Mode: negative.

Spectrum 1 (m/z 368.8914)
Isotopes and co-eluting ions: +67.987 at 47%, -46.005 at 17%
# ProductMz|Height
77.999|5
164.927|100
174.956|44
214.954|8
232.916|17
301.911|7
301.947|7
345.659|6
Reads as inorganic or metal-containing ion. Retention 2.5 min. Energy setting: 25.

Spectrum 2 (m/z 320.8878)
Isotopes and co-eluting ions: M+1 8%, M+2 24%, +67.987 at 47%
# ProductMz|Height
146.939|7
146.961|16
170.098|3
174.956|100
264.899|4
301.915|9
Reads as inorganic or metal-containing ion. Retention 2.5 min. Energy setting: 25.

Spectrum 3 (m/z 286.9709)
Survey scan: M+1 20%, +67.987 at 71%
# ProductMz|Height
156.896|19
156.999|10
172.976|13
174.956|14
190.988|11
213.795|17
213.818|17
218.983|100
Reads as inorganic or metal-containing ion. Retention 2.5 min. Energy setting: 25.

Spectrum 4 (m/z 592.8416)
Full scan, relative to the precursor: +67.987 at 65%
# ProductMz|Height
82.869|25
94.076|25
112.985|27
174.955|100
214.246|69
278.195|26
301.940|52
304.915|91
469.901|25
Reads as inorganic or metal-containing ion. Retention 2.5 min. Energy setting: 25.

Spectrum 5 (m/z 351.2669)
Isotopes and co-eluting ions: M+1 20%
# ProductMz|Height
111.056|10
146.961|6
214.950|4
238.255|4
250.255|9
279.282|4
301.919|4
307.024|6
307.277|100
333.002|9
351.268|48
Best ion formula, uncertain: C20H35N2O3-. Retention 2.6 min. Energy setting: 25.
Assigned peaks: 238.255 C16H32N-; 250.255 C17H32N-; 279.282 C18H35N2- (C2O3 lost); 307.277 C19H35N2O- (CO2 lost); 351.268 C20H35N2O3- (precursor)

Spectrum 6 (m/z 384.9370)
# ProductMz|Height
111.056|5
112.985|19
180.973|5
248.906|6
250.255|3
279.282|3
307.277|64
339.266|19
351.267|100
Reads as inorganic or metal-containing ion. This scan alone may not settle the call. The spectrum may be mixed. Retention 2.6 min. Energy setting: 25.

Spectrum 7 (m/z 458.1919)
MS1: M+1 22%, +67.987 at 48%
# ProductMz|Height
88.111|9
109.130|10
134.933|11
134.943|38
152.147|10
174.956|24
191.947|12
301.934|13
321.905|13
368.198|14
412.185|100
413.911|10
Best ion formula, uncertain: C24H26F2N3O4-. Much of the strong signal is not assigned to this ion. Retention 2.6 min. Energy setting: 25.

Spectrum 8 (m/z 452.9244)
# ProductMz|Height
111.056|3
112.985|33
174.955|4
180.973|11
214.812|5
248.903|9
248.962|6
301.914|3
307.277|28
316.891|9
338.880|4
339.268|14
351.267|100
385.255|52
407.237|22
Reads as inorganic or metal-containing ion. This scan alone may not settle the call. The spectrum may be mixed. Retention 2.6 min. Energy setting: 25.

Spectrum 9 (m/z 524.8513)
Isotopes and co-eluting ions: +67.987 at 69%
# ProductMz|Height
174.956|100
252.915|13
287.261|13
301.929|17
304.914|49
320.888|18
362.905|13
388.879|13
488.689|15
Reads as inorganic or metal-containing ion. Retention 2.6 min. Energy setting: 25.

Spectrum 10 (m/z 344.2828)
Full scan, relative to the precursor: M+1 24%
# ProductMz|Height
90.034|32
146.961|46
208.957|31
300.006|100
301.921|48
Best ion formula, uncertain: C19H38NO4-. This scan alone may not settle the call. Much of the strong signal is not assigned to this ion. Retention 2.7 min. Energy setting: 25.

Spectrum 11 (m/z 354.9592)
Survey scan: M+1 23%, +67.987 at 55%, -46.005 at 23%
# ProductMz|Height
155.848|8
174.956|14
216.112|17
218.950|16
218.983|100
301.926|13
Reads as inorganic or metal-containing ion. Retention 2.7 min. Energy setting: 25.

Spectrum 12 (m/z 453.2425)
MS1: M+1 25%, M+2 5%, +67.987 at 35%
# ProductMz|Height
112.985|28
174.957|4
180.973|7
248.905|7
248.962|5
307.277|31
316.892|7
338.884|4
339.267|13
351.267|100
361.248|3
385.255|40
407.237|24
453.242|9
Best ion formula, uncertain: C21H38N2NaO5S-. Another ion of the same compound would help confirm this. Retention 2.7 min. Energy setting: 25.
Assigned peaks: 307.277 C19H35N2O-; 339.267 C19H35N2O3-; 351.267 C20H35N2O3-; 385.255 C20H37N2O3S- (CHNaO2 lost); 407.237 C20H36N2NaO3S- (CH2O2 lost); 453.242 C21H38N2NaO5S- (precursor)

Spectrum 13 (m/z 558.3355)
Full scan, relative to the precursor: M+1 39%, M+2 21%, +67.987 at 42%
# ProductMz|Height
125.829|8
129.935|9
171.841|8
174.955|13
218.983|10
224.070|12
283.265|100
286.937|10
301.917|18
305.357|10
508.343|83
Probably LPC 18:0, C26H54NO7P, as [M+Cl]-. Retention 2.7 min. Energy setting: 25.
Assigned peaks: 218.983 C4H9ClO6P-; 283.265 C18H35O2-

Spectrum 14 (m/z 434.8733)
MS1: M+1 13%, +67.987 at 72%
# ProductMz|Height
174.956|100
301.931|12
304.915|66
Probably not a sample metabolite as such: copper adduct ion, CuC12H4O12S-. Retention 2.7 min. Energy setting: 25.

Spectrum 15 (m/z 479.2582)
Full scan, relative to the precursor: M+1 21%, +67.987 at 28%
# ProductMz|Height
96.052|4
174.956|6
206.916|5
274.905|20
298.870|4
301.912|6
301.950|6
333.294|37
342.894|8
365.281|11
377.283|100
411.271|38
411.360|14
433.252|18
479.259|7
Best ion formula, uncertain: C23H40N2NaO5S-. Another ion of the same compound would help confirm this. Retention 2.7 min. Energy setting: 25.
Assigned peaks: 365.281 C19H38N2NaO3-; 377.283 C22H37N2O3-; 411.271 C22H39N2O3S- (CHNaO2 lost); 433.252 C22H38N2NaO3S- (CH2O2 lost); 479.259 C23H40N2NaO5S- (precursor)

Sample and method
Source: Homo sapiens
Mass spectrometer: ABI Sciex 6600 TripleTOF
Preparation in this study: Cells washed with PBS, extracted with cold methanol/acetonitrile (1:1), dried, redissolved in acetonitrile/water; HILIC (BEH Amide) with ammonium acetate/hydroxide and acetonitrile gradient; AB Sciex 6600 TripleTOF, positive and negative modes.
Material: Cultured cells
Genotype: wild type
Strain: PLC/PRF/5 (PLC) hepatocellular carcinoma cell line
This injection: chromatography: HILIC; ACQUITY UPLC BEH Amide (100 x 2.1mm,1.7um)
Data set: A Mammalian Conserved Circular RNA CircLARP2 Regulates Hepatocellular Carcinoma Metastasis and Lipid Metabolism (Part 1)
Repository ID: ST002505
